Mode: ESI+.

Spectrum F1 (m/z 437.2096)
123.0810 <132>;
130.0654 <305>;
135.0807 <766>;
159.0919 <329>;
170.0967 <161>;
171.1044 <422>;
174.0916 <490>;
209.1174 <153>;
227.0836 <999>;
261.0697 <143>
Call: By mass alone: 159.0919 C10H11N2+, 130.0654 C9H8N+, 123.0810 C8H11O+. Possible markers: 159.0919 (tryptophan immonium), 130.0654 (indole methylene). Retention time: 27.0 min.

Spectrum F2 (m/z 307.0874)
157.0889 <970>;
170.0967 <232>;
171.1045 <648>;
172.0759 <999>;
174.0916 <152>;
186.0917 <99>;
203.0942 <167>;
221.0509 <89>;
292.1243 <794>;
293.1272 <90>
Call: Unassigned. Retention time: 27.0 min.

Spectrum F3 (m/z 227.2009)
57.0708 <343> C4H9+;
69.0707 <499> C5H9+;
83.0862 <414> C6H11+;
95.0862 <296> C7H11+;
97.1018 <270> C7H13+;
109.1016 <272> C8H13+;
121.1016 <231> C9H13+;
135.0808 <999>;
135.1171 <281>;
191.1798 <298> C14H23+ (2 H2O lost)
Call: Ion formula C14H27O2+; adduct and structure open. Class: Fatty Acyls. Confidence 1.00. Retention time: 27.0 min.

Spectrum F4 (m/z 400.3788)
60.0452 <235> C2H6NO+;
171.1046 <39>;
172.0760 <45>;
174.0918 <115>;
191.1070 <54>;
203.0938 <51>;
296.2952 <40>;
311.2949 <999> C20H39O2+ (C4H11NO lost);
312.2983 <149>;
400.3793 <55> C24H50NO3+ precursor
Call: Tentative composition C24H50NO3+. Confidence 0.85. Retention time: 27.0 min.

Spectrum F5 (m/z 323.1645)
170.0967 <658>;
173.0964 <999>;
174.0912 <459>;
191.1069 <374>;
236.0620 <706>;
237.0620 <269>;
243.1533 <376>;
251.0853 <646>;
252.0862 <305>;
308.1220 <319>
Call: Tentative composition C21H23O3+. Retention time: 27.0 min.

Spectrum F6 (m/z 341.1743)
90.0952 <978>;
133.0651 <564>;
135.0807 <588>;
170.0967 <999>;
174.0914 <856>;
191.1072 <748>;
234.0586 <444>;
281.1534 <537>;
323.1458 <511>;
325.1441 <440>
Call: Tentative composition C21H25O4+. Retention time: 27.0 min.

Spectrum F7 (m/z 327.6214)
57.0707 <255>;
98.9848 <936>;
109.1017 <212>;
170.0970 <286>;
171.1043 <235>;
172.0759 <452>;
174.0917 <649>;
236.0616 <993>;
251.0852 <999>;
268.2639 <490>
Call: By mass alone: 109.1017 C8H13+, 57.0707 C4H9+. Retention time: 27.0 min.

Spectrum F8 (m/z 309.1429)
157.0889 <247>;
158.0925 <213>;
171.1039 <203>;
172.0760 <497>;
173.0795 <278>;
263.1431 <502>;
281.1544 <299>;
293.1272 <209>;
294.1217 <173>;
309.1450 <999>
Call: No confident match or formula. Retention time: 27.0 min.

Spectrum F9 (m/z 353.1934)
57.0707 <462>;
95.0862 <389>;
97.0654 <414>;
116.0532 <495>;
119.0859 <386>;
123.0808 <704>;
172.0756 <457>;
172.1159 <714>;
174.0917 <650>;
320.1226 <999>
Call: By mass alone: 119.0859 C9H11+, 97.0654 C6H9O+, 95.0862 C7H11+, 57.0707 C4H9+. Retention time: 27.0 min.

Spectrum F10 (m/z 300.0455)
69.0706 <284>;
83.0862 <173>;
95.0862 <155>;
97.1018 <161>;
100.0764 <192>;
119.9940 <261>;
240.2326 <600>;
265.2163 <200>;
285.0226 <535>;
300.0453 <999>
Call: By mass alone: 97.1018 C7H13+, 95.0862 C7H11+, 83.0862 C6H11+, 69.0706 C5H9+. Retention time: 27.0 min.

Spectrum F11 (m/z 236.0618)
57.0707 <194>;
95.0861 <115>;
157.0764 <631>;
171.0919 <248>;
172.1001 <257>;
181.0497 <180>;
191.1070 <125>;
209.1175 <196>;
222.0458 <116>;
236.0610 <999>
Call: By mass alone: 157.0764 C10H9N2+. Retention time: 27.0 min.

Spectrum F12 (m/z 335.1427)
84.0815 <201> C5H10N+;
157.0888 <106> C11H11N+•;
170.0966 <295>;
171.1038 <64>;
172.0759 <221> C11H10NO+;
174.0916 <239>;
186.0916 <70> C12H12NO+;
234.0587 <92> C12H12NO2S+;
317.1318 <95>;
335.1427 <999> C17H23N2O3S+ precursor
Call: Tentatively 1-[5-(dimethylamino)naphthalen-1-yl]sulfonylpiperidin-3-ol, CN(C)c1cccc2c(S(=O)(=O)N3CCCC(O)C3)cccc12 or a related isomer (C17H22N2O3S, [M+H]+). Class: Naphthalenes. Confidence 0.52. Retention time: 27.0 min.
Ranked candidates for C17H22N2O3S [M+H]+: 1-[5-(dimethylamino)naphthalen-1-yl]sulfonylpiperidin-3-ol, CN(C)c1cccc2c(S(=O)(=O)N3CCCC(O)C3)cccc12 0.41; 1-[5-(dimethylamino)naphthalen-1-yl]sulfonylpiperidin-4-ol, CN(C)c1cccc2c(S(=O)(=O)N3CCC(O)CC3)cccc12 0.17; CN(C)c1cccc2c(S(=O)(=O)N3CCCC3CO)cccc12 0.04; something else 0.38

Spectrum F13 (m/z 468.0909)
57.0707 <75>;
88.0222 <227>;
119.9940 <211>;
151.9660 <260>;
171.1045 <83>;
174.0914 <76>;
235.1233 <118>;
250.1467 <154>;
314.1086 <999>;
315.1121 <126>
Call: By mass alone: 57.0707 C4H9+. Formula candidates: C19H22N3O7S2+ (96% of fragment height). Retention time: 27.0 min.

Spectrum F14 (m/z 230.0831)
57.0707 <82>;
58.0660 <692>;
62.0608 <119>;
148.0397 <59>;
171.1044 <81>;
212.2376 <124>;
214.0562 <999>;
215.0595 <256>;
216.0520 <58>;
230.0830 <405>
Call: Ion C13H13N2S+, likely [M+H]+ of C13H12N2S; structure open. The selected precursor is its M+1 isotope peak. Confidence 0.91. Retention time: 27.0 min.

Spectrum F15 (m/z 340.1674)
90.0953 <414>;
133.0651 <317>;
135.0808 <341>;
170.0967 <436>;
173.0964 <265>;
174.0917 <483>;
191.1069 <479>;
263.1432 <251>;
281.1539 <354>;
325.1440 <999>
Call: Formula candidates: C19H22N3O3+ (78% of fragment height). Retention time: 27.0 min.

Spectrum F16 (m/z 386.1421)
160.0759 <130> C10H10NO+;
170.0967 <164>;
171.1045 <310>;
172.0760 <168> C11H10NO+;
174.0916 <726>;
202.0866 <141> C12H12NO2+;
203.0943 <470> C12H13NO2+•;
234.0586 <201> C12H12NO2S+;
368.1321 <999> C21H22NO3S+ (H2O lost);
369.1354 <152>
Call: Ion C21H24NO4S+, likely [M+H]+ of C21H23NO4S; structure open. Class: Naphthalenes. Confidence 0.89. Retention time: 27.0 min.

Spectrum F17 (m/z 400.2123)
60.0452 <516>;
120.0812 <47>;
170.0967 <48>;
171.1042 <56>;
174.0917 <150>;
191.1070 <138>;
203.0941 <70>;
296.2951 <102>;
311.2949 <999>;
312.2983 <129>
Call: Tentative composition C23H30NO5+. This ion alone may not settle the call. Some main peaks are unassigned, so the spectrum may be mixed. Retention time: 27.0 min.

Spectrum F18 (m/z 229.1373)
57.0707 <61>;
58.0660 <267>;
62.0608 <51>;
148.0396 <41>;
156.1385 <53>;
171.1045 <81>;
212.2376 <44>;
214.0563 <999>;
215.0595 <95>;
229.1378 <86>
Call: By mass alone: 62.0608 C2H8NO+, 58.0660 C3H8N+, 57.0707 C4H9+. Retention time: 27.0 min.

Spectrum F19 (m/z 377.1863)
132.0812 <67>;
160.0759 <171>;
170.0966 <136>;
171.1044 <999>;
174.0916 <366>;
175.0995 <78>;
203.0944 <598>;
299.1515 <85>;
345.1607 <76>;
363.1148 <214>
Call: Formula candidates: C23H25N2O3+ (79% of fragment height). If right, neutral C23H24N2O3, [M+H]+. If C23H25N2O3+: fragments: 345.1607 C22H21N2O2+, 160.0759 C10H10NO+, 132.0812 C9H10N+. Retention time: 27.1 min.

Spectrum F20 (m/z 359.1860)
135.0806 <135> C9H11O+;
161.0963 <202> C11H13O+;
162.0999 <37>;
191.1070 <999> C12H15O2+;
192.1104 <257>
Call: Tentatively Bisphenol A (2,3-dihydroxypropyl) glycidyl ether, CC(C)(c1ccc(OCC(O)CO)cc1)c1ccc(OCC2CO2)cc1 or a related isomer (C21H26O5, [M+H]+). Confidence 0.57. Retention time: 27.1 min.
Ranked candidates for C21H26O5 [M+H]+: Bisphenol A (2,3-dihydroxypropyl) glycidyl ether, CC(C)(c1ccc(OCC(O)CO)cc1)c1ccc(OCC2CO2)cc1 0.44; COC(O)COc1ccc(C(C)(C)c2ccc(OCC3CO3)cc2)cc1 0.04; something else 0.52

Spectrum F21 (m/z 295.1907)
57.0707 <226> C4H9+;
95.0862 <214> C7H11+;
109.1017 <466> C8H13+;
121.1016 <166> C9H13+;
123.0810 <181> C8H11O+;
137.0964 <197> C9H13O+;
149.1328 <999> C11H17+;
172.1158 <164>;
263.1435 <348>;
277.2163 <400>
Call: Ion C17H27O4+, likely [M+H]+ of C17H26O4; structure open. Confidence 0.83. Retention time: 27.1 min.

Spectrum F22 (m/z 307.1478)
157.0889 <406> C11H11N+•;
158.0922 <37>;
170.0967 <80>;
171.1045 <201>;
172.0759 <530> C11H10NO+;
173.0797 <38>;
174.0917 <55>;
203.0943 <51>;
292.1244 <244> C15H20N2O2S+•;
307.1478 <999> C16H23N2O2S+ precursor
Call: Ion C16H23N2O2S+, likely [M+H]+ of C16H22N2O2S; structure open. Class: Naphthalenes. Confidence 0.87. Retention time: 27.1 min.

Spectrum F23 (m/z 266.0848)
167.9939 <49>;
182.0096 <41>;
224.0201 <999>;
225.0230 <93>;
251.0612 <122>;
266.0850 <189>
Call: Tentative composition C13H16NO3S+. The call may need more than this one scan. Some main peaks are unassigned, so the spectrum may be mixed. Retention time: 27.1 min.

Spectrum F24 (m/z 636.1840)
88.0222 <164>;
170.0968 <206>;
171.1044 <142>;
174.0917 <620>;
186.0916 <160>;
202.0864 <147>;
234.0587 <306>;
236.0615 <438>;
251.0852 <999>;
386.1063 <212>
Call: No confident match or formula. Retention time: 27.1 min.

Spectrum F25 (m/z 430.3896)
57.0707 <36>;
98.9848 <180>;
174.0917 <68>;
234.0583 <34>;
311.2949 <999> C20H39O2+;
312.2980 <159>;
317.1324 <47>;
413.0773 <107>;
430.3888 <35> C25H52NO4+ precursor
Call: Tentative composition C25H52NO4+. Confidence 0.80. Retention time: 27.1 min.
Ranked candidates: bis(2-hydroxyethyl)-methyl-(2-octadecanoyloxyethyl)azanium, CCCCCCCCCCCCCCCCCC(=O)OCC[N+](C)(CCO)CCO as [M]+ 0.23; 2-(2-prop-2-enoxyethoxy)ethyl octadecanoate, C=CCOCCOCCOC(=O)CCCCCCCCCCCCCCCCC as [M+NH4]+ 0.07; something else 0.70

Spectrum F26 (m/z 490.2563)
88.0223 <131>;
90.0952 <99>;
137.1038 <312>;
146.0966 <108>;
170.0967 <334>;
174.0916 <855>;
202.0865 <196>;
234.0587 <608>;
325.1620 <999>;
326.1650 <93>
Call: By mass alone: 146.0966 C10H12N+. Retention time: 27.1 min.

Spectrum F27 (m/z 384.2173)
91.0548 <61> C7H7+;
95.0862 <68> C7H11+;
109.1016 <71> C8H13+;
119.0860 <999> C9H11+;
120.0892 <73>;
157.1015 <58> C12H13+;
174.0915 <115>;
185.0967 <138> C13H13O+;
213.0913 <77> C14H13O2+;
231.1019 <124> C14H15O3+
Call: Tentative composition C23H30NO4+. Confidence 0.54. Retention time: 27.1 min.

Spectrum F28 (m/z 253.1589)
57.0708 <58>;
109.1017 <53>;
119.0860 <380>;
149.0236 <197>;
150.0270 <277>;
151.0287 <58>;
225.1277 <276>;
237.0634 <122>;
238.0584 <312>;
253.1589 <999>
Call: Ion formula C18H21O+; adduct and structure open. Retention time: 27.1 min.

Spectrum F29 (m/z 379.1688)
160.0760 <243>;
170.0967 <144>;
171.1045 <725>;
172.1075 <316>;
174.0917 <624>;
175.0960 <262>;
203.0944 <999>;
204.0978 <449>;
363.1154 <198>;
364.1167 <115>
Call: Formula candidates: C19H27N2O4S+ (76% of fragment height). Retention time: 27.1 min.

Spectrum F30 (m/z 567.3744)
57.0707 <176> C4H9+;
88.0223 <133>;
89.0604 <430> C4H9O2+;
101.0967 <132> C6H13O+;
111.0445 <88> C6H7O2+;
155.0705 <999> C8H11O3+;
157.0862 <139> C8H13O3+;
173.0811 <310> C8H13O4+;
217.1074 <115> C10H17O5+;
261.1338 <98> C12H21O6+
Call: Tentative composition C28H55O11+. Confidence 0.69. Retention time: 27.1 min.
Ranked candidates for C28H54O11 [M+H]+: CCCCOCCOCCOCCOC(=O)CCCOCCCC(=O)OCCOCCOCCOCCCC 0.15; something else 0.85

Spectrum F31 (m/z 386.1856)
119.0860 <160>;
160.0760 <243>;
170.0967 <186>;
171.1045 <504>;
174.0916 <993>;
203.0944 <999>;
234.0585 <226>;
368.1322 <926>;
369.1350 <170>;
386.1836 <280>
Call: By mass alone: 119.0860 C9H11+. Retention time: 27.1 min.

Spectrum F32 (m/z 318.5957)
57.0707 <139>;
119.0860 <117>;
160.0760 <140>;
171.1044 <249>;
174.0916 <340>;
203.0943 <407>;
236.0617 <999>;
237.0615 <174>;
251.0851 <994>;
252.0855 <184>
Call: By mass alone: 57.0707 C4H9+. Retention time: 27.1 min.

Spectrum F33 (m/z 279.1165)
157.0889 <315> C11H11N+•;
158.0923 <25>;
170.0966 <44>;
171.0136 <28>;
171.1045 <87>;
172.0760 <310> C11H10NO+;
225.0976 <26>;
264.0930 <416> C13H16N2O2S+•;
265.0965 <53>;
279.1165 <999> C14H19N2O2S+ precursor
Call: Tentatively 5-(dimethylamino)-N,N-dimethylnaphthalene-1-sulfonamide, CN(C)c1cccc2c(S(=O)(=O)N(C)C)cccc12 or a related isomer (C14H18N2O2S, [M+H]+). Class: Naphthalenes. Confidence 0.51. Retention time: 27.1 min.
Ranked candidates for C14H18N2O2S [M+H]+: 5-(dimethylamino)-N,N-dimethylnaphthalene-1-sulfonamide, CN(C)c1cccc2c(S(=O)(=O)N(C)C)cccc12 0.18; 5-(dimethylamino)-N-ethylnaphthalene-1-sulfonamide, CCNS(=O)(=O)c1cccc2c(N(C)C)cccc12 0.18; something else 0.64

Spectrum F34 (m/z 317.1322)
82.0658 <49> C5H8N+;
157.0886 <58> C11H11N+•;
170.0966 <74>;
171.1044 <74>;
172.0760 <105> C11H10NO+;
174.0916 <94>;
236.0610 <93>;
237.1391 <51> C16H17N2+ (CH4O2S lost);
251.0851 <103>;
317.1323 <999> C17H21N2O2S+ precursor
Call: Tentative composition C17H21N2O2S+. This ion alone may not settle the call. Confidence 0.58. Retention time: 27.1 min.

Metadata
Source given for the study: environmental samples
Material: fracking fluid
Method: amino acid targeted analysis
Dataset: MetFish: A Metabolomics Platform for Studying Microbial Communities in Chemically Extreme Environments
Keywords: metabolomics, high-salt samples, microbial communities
